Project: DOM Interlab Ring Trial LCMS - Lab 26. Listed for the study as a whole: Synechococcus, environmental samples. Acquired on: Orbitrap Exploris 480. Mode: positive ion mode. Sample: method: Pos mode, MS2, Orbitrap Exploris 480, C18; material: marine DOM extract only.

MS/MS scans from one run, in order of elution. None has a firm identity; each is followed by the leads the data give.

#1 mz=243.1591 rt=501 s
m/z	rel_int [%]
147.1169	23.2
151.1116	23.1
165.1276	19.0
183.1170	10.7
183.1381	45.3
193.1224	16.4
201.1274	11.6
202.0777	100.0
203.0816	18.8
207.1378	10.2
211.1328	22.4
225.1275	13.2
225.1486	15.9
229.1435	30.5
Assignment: Likely formula C13H22O4 ([M+H]+, ion C13H23O4+). (p = 0.81).
Peak formulas, by exact mass: 147.1169 C11H15+ (C2H8O4 lost); 151.1116 C10H15O+ (C3H8O3 lost); 165.1276 C11H17O+ (C2H6O3 lost); 183.1381 C11H19O2+ (C2H4O2 lost); 193.1224 C12H17O2+ (CH6O2 lost); 207.1378 C13H19O2+ (2 H2O lost); 211.1328 C12H19O3+ (CH4O lost); 225.1486 C13H21O3+ (H2O lost); 229.1435 C12H21O4+ (CH2 lost)

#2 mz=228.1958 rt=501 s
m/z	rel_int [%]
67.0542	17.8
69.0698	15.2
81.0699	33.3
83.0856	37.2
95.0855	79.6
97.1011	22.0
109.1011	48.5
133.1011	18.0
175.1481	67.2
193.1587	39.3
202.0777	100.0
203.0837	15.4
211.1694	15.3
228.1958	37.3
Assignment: Ion formula C13H26NO2+; adduct and structure open. (p = 1.00).
Peak formulas, by exact mass: 67.0542 C5H7+; 69.0698 C5H9+; 81.0699 C6H9+; 83.0856 C6H11+; 95.0855 C7H11+; 97.1011 C7H13+; 109.1011 C8H13+; 133.1011 C10H13+ (C3H13NO2 lost); 175.1481 C13H19+ (2 H2O + NH3 lost); 193.1587 C13H21O+ (H2O + NH3 lost); 211.1694 C13H23O2+ (NH3 lost); 228.1958 C13H26NO2+ (precursor)

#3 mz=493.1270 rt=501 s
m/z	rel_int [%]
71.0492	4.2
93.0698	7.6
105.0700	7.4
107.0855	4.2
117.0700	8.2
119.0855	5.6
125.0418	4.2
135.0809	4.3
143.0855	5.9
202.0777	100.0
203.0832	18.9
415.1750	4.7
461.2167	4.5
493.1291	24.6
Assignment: Fragments with one fitting formula: 143.0855 C11H11+, 119.0855 C9H11+, 117.0700 C9H9+, 105.0700 C8H9+, 93.0698 C7H9+.
